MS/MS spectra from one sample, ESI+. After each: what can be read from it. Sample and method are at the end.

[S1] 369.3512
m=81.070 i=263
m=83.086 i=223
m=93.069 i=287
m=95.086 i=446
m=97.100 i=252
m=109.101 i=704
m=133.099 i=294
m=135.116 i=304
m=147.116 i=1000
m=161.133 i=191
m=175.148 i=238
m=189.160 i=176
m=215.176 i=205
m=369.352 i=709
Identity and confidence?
[M+H-2H2O]+ of C27H48O2; a weak lead is 5-beta-cholestan-3-beta,6-beta-diol, CC(C)CCCC(C)C1CCC2C3CC(O)C4CC(O)CCC4(C)C3CCC12C or something close to it. Likely class: Steroids and steroid derivatives. Estimated probability 0.65.
Candidates, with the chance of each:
- Cholesterol, CC(C)CCCC(C)C1CCC2C3CC=C4CC(O)CCC4(C)C3CCC12C as [M+H-H2O]+: 30%
- 5-beta-cholestan-3-beta,6-beta-diol, CC(C)CCCC(C)C1CCC2C3CC(O)C4CC(O)CCC4(C)C3CCC12C as [M+H-2H2O]+: 5%
- not listed: 65%
Annotated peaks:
- m/z 81.070 C6H9+
- m/z 83.086 C6H11+
- m/z 93.069 C7H9+
- m/z 109.101 C8H13+
- m/z 135.116 C10H15+
- m/z 147.116 C11H15+
- m/z 175.148 C13H19+
- m/z 369.352 C27H45+ (precursor)

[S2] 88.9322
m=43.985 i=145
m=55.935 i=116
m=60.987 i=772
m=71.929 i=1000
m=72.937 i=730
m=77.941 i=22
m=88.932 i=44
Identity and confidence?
Reads as inorganic or metal-containing ion. Estimated probability 0.80.

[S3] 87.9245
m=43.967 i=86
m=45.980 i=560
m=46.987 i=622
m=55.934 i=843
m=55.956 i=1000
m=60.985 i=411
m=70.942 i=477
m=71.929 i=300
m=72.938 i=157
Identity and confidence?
Reads as inorganic or metal-containing ion. Estimated probability 0.80.

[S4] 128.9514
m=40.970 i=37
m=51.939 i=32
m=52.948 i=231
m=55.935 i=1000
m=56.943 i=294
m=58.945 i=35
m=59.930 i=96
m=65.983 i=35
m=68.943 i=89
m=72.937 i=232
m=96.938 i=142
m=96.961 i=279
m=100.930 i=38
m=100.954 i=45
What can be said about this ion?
Reads as inorganic or metal-containing ion. Estimated probability 0.80.

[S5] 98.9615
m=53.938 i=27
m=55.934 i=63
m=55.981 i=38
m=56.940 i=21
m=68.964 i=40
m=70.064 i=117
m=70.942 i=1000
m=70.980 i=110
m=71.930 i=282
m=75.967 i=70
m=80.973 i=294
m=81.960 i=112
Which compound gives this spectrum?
Reads as inorganic or metal-containing ion. Estimated probability 0.80.

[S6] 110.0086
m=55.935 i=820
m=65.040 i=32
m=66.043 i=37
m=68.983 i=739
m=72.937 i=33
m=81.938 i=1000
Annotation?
Reads as inorganic or metal-containing ion. Estimated probability 0.80.

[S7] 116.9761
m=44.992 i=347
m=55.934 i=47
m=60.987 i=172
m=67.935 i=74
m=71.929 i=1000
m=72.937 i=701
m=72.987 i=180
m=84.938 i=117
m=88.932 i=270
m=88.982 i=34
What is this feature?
Reads as inorganic or metal-containing ion. Estimated probability 0.80.

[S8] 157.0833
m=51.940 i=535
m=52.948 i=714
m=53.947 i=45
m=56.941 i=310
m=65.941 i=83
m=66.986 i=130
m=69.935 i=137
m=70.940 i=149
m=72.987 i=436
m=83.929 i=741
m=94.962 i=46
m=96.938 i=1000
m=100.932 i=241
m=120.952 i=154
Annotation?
Reads as inorganic or metal-containing ion. Estimated probability 0.80.

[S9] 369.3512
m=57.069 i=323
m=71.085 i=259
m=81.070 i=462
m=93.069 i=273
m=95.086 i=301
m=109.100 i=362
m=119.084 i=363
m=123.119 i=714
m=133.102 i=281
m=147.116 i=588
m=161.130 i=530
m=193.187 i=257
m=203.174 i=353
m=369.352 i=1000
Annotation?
The ion is C27H45+.

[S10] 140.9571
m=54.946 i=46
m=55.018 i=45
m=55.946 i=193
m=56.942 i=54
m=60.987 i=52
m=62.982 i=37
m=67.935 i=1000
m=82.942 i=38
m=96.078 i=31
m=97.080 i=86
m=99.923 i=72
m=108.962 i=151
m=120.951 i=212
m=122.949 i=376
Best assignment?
Reads as inorganic or metal-containing ion. Estimated probability 0.80.

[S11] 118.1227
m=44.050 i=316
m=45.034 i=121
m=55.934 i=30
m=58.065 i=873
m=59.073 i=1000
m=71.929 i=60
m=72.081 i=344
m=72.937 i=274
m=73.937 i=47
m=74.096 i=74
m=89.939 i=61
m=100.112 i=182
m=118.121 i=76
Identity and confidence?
[M+H]+ of C6H15NO, probably N,N-Diethylethanolamine, CCN(CC)CCO. Likely class: Organonitrogen compounds. Estimated probability 0.79.
Candidates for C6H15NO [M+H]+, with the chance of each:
- N,N-Diethylethanolamine, CCN(CC)CCO: 79%
- not listed: 21%
Annotated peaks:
- m/z 44.050 C2H6N+ (loss of C4H10O)
- m/z 45.034 C2H5O+ (loss of C4H11N)
- m/z 58.065 C3H8N+ (loss of C3H8O)
- m/z 72.081 C4H10N+ (loss of C2H6O)
- m/z 74.096 C4H12N+ (loss of C2H4O)
- m/z 100.112 C6H14N+ (loss of H2O)
- m/z 118.121 C6H16NO+ (precursor)

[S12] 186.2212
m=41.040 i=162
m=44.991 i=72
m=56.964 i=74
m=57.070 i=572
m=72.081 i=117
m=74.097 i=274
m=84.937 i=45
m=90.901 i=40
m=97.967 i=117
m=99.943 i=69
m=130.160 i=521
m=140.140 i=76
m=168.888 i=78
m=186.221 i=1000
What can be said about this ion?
Tentative composition C12H28N+. The call may need more than this one scan.

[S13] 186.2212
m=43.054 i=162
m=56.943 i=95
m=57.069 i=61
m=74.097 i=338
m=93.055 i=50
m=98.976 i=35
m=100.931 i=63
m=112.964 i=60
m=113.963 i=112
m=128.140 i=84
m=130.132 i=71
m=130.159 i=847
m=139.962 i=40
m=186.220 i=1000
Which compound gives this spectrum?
Tentative composition C12H28N+. The call may need more than this one scan. Estimated probability 0.66.
Annotated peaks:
- m/z 43.054 C3H7+
- m/z 57.069 C4H9+
- m/z 130.159 C8H20N+ (loss of C4H8)
- m/z 186.220 C12H28N+ (precursor)

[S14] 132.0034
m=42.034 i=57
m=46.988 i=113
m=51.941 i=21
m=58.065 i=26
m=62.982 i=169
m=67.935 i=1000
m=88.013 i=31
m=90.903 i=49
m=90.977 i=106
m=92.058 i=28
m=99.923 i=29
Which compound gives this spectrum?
Reads as inorganic or metal-containing ion. Estimated probability 0.80.

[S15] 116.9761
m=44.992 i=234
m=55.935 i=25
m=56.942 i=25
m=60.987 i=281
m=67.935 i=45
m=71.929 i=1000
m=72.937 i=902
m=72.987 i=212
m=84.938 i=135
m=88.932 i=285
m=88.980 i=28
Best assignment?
Reads as inorganic or metal-containing ion. Estimated probability 0.80.

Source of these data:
Source: Homo sapiens
Mass spectrometer: 6545 Q-TOF LC/MS
Project: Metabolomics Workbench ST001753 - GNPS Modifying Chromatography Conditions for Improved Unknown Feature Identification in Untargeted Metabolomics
